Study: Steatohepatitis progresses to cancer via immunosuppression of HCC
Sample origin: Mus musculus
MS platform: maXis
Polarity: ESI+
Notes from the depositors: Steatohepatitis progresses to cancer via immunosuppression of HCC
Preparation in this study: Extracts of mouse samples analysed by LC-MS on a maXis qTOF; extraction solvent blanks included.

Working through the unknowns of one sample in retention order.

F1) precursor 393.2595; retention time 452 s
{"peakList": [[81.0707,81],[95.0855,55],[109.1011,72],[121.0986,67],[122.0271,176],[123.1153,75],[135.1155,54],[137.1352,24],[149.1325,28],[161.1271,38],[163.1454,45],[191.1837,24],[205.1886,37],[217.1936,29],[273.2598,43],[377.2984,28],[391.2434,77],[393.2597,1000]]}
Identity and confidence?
Tentative composition C21H38NaO5+. Another ion of the same compound would help confirm this.

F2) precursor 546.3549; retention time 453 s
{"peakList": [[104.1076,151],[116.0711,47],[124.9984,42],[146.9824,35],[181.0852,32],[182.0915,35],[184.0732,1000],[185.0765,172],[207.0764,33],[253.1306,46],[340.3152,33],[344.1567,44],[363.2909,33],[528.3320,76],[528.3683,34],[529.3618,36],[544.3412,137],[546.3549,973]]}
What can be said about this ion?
Likely formula C28H52NO7P ([M+H]+, ion C28H53NO7P+). Class: Glycerophospholipids. (p = 0.87).
Assigned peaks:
  104.1076 = C5H14NO+
  116.0711 = C5H10NO2+
  124.9984 = C2H6O4P+
  184.0732 = C5H15NO4P+
  546.3549 = precursor

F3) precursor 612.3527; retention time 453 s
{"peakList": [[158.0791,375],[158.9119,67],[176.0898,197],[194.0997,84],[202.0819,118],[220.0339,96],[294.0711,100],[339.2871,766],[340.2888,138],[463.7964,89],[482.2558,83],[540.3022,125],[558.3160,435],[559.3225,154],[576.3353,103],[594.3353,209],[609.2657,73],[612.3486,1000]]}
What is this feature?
Tentative composition C28H55NO11P+. This scan alone may not settle the call. (p = 0.59).
Assigned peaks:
  158.0791 = C7H12NO3+
  176.0898 = C7H14NO4+
  194.0997 = C7H16NO5+
  202.0819 = C5H17NO5P+
  294.0711 = C10H17NO7P+
  339.2871 = C21H39O3+
  540.3022 = C28H47NO7P+ (loss of H8O4)
  558.3160 = C28H49NO8P+ (loss of 3 H2O)
  559.3225 = C25H52O11P+ (loss of C3H3N)
  594.3353 = C28H53NO10P+ (loss of H2O)
  612.3486 = precursor

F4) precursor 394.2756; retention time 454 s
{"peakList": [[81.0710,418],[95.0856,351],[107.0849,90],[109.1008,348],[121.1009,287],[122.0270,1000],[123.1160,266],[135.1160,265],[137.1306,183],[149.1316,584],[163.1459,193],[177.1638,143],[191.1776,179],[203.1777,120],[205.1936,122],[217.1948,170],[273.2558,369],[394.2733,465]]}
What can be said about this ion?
[M+H]+ of C23H39NO2S; best candidate, uncertain: S-geranylgeranyl-cysteine, CC(C)=CCCC(C)=CCCC(C)=CCCC(C)=CCSCC(N)C(=O)O. Class: Prenol lipids. (p = 0.56).
Candidates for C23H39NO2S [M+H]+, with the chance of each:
  0.56 S-geranylgeranyl-cysteine, CC(C)=CCCC(C)=CCCC(C)=CCCC(C)=CCSCC(N)C(=O)O
  0.06 CC(C)=CCCC(C)=CCC(C=C(C)CCC=C(C)C)SCC(N)C(=O)O
  0.05 CC(C)=CCCC(C)=CCCC(C)=CCCC(C)=CCNC(CS)C(=O)O
  0.03 CC(C)=CCCC(C)=CCCC(C)=CCCC(C)=CCOC(=O)C(N)CS
  0.30 none of these
Assigned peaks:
  81.0710 = C6H9+
  95.0856 = C7H11+
  107.0849 = C8H11+
  109.1008 = C8H13+
  121.1009 = C9H13+
  122.0270 = C3H8NO2S+
  123.1160 = C9H15+
  135.1160 = C10H15+
  137.1306 = C10H17+
  149.1316 = C11H17+
  177.1638 = C13H21+
  191.1776 = C14H23+
  203.1777 = C15H23+ (loss of C8H17NO2S)
  205.1936 = C15H25+ (loss of C8H15NO2S)
  217.1948 = C16H25+ (loss of C7H15NO2S)
  273.2558 = C20H33+ (loss of C3H7NO2S)
  394.2733 = precursor

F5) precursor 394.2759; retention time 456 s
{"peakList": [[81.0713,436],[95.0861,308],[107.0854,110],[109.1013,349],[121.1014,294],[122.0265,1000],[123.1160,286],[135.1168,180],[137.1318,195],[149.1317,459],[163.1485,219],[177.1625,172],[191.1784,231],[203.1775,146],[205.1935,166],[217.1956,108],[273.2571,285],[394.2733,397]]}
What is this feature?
[M+H]+ of C23H39NO2S; best candidate, uncertain: S-geranylgeranyl-cysteine, CC(C)=CCCC(C)=CCCC(C)=CCCC(C)=CCSCC(N)C(=O)O. Class: Prenol lipids. (p = 0.56).
Candidates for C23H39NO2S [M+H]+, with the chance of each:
  0.56 S-geranylgeranyl-cysteine, CC(C)=CCCC(C)=CCCC(C)=CCCC(C)=CCSCC(N)C(=O)O
  0.06 CC(C)=CCCC(C)=CCC(C=C(C)CCC=C(C)C)SCC(N)C(=O)O
  0.05 CC(C)=CCCC(C)=CCCC(C)=CCCC(C)=CCNC(CS)C(=O)O
  0.03 CC(C)=CCCC(C)=CCCC(C)=CCCC(C)=CCOC(=O)C(N)CS
  0.30 none of these
Assigned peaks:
  95.0861 = C7H11+
  107.0854 = C8H11+
  109.1013 = C8H13+
  121.1014 = C9H13+
  122.0265 = C3H8NO2S+
  123.1160 = C9H15+
  135.1168 = C10H15+
  137.1318 = C10H17+
  149.1317 = C11H17+
  163.1485 = C12H19+
  177.1625 = C13H21+
  191.1784 = C14H23+
  203.1775 = C15H23+ (loss of C8H17NO2S)
  205.1935 = C15H25+ (loss of C8H15NO2S)
  273.2571 = C20H33+ (loss of C3H7NO2S)
  394.2733 = precursor

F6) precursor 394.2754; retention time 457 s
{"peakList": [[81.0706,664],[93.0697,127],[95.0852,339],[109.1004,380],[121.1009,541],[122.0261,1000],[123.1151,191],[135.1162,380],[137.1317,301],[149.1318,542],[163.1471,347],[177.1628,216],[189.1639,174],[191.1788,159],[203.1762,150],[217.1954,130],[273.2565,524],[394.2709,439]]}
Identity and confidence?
[M+H]+ of C23H39NO2S; best candidate, uncertain: S-geranylgeranyl-cysteine, CC(C)=CCCC(C)=CCCC(C)=CCCC(C)=CCSCC(N)C(=O)O. Class: Prenol lipids. (p = 0.55).
Candidates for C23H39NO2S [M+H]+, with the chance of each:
  0.55 S-geranylgeranyl-cysteine, CC(C)=CCCC(C)=CCCC(C)=CCCC(C)=CCSCC(N)C(=O)O
  0.06 CC(C)=CCCC(C)=CCC(C=C(C)CCC=C(C)C)SCC(N)C(=O)O
  0.05 CC(C)=CCCC(C)=CCCC(C)=CCCC(C)=CCNC(CS)C(=O)O
  0.03 CC(C)=CCCC(C)=CCCC(C)=CCCC(C)=CCOC(=O)C(N)CS
  0.31 none of these
Assigned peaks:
  81.0706 = C6H9+
  93.0697 = C7H9+
  95.0852 = C7H11+
  109.1004 = C8H13+
  121.1009 = C9H13+
  122.0261 = C3H8NO2S+
  123.1151 = C9H15+
  135.1162 = C10H15+
  137.1317 = C10H17+
  149.1318 = C11H17+
  163.1471 = C12H19+
  177.1628 = C13H21+
  189.1639 = C14H21+
  191.1788 = C14H23+
  217.1954 = C16H25+ (loss of C7H15NO2S)
  273.2565 = C20H33+ (loss of C3H7NO2S)

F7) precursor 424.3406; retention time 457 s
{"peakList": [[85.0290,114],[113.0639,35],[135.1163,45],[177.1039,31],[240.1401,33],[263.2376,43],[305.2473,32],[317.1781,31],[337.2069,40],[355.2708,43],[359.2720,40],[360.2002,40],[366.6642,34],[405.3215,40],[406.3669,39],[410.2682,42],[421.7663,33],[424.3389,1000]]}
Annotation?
Tentative composition C25H46NO4+.

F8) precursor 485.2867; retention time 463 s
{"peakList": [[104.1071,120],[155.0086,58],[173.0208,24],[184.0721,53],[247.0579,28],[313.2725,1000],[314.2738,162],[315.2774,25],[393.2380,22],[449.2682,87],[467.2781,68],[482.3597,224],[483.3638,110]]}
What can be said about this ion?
Probably LPG 16:0, C22H45O9P, as [M+H]+. (p = 0.76).
Assigned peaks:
  155.0086 = C3H8O5P+
  313.2725 = C19H37O3+ (loss of C3H9O6P)
  449.2682 = C22H42O7P+ (loss of 2 H2O)
  467.2781 = C22H44O8P+ (loss of H2O)

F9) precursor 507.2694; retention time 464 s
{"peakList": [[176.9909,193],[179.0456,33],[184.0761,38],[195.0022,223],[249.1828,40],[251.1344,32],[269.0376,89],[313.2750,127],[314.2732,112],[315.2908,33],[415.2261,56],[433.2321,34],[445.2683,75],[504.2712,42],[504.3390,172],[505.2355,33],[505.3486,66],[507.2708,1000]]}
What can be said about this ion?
Probably LPG 16:0, C22H45O9P, as [M+Na]+. This scan alone may not settle the call. (p = 0.73).
Assigned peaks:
  176.9909 = C3H7NaO5P+
  195.0022 = C3H9NaO6P+
  313.2750 = C19H37O3+ (loss of C3H8NaO6P)
  315.2908 = C19H39O3+ (loss of C3H6NaO6P)
  445.2683 = C21H43NaO6P+ (loss of CH2O3)
  507.2708 = precursor

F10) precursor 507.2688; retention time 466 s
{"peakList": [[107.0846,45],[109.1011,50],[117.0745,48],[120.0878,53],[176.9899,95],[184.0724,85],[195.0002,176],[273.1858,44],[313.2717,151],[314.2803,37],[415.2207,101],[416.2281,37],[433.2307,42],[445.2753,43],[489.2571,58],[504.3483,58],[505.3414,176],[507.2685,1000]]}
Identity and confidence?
Losses from the precursor: H2O to 489.2571. Low-mass fragments fit 109.1011 C8H13+.

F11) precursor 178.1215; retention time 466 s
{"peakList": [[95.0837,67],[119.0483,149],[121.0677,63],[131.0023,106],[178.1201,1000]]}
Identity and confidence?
Tentative composition C11H16NO+. (p = 0.87).
Assigned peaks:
  95.0837 = C7H11+ (loss of C4H5NO)
  119.0483 = C8H7O+ (loss of C3H9N)
  178.1201 = precursor

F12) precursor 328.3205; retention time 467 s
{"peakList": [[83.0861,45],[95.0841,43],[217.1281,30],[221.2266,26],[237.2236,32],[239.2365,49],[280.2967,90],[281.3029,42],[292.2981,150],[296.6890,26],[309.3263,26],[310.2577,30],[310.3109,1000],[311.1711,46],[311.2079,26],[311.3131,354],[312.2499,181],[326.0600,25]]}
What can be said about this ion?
Likely formula C20H41NO2 ([M+H]+, ion C20H42NO2+). (p = 0.81).
Candidates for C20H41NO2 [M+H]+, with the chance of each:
  0.07 N,N-Dimethylsphingosine, CCCCCCCCCCCCCC=CC(O)C(CO)N(C)C
  0.03 2-(methylamino)nonadec-4-ene-1,3-diol, CCCCCCCCCCCCCCC=CC(O)C(CO)NC
  0.90 none of these
Assigned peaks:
  83.0861 = C6H11+
  95.0841 = C7H11+
  239.2365 = C16H31O+ (loss of C4H11NO)
  280.2967 = C19H38N+ (loss of CH4O2)
  292.2981 = C20H38N+ (loss of 2 H2O)
  310.3109 = C20H40NO+ (loss of H2O)

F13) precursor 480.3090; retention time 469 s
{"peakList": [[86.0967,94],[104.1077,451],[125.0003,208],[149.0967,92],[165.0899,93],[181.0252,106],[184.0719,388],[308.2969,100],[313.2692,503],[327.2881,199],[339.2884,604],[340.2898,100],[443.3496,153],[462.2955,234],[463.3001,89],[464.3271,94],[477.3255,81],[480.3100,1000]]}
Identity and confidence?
Tentative composition C23H47NO7P+. Class: Glycerophospholipids. (p = 0.64).
Assigned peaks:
  86.0967 = C5H12N+
  104.1077 = C5H14NO+
  125.0003 = C2H6O4P+
  149.0967 = C10H13O+
  165.0899 = C10H13O2+
  181.0252 = C5H10O5P+
  184.0719 = C5H15NO4P+
  308.2969 = C20H38NO+ (loss of C3H9O6P)
  327.2881 = C20H39O3+ (loss of C3H8NO4P)
  339.2884 = C21H39O3+ (loss of C2H8NO4P)
  462.2955 = C23H45NO6P+ (loss of H2O)
  480.3100 = precursor

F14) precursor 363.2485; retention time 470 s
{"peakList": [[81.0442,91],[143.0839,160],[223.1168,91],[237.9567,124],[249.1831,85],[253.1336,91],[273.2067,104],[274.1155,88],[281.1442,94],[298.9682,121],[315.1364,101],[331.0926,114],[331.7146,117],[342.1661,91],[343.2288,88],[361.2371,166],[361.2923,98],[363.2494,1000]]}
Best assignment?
Tentative composition C20H36NaO4+. This scan alone may not settle the call.

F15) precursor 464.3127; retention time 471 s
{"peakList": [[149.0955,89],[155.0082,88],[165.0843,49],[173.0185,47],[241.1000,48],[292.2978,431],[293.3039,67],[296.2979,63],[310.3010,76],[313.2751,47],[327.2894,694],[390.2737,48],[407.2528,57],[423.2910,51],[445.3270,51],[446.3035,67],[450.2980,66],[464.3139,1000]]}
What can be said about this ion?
A weak lead: LPE O-18:2, C23H46NO6P, [M+H]+. This scan alone may not settle the call. (p = 0.52).
Assigned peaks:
  149.0955 = C10H13O+
  292.2978 = C20H38N+ (loss of C3H9O6P)
  327.2894 = C20H39O3+ (loss of C3H8NO3P)
  390.2737 = C20H41NO4P+ (loss of C3H6O2)
  407.2528 = C20H40O6P+ (loss of C3H7N)
  446.3035 = C23H45NO5P+ (loss of H2O)
  450.2980 = C22H45NO6P+ (loss of CH2)
  464.3139 = precursor
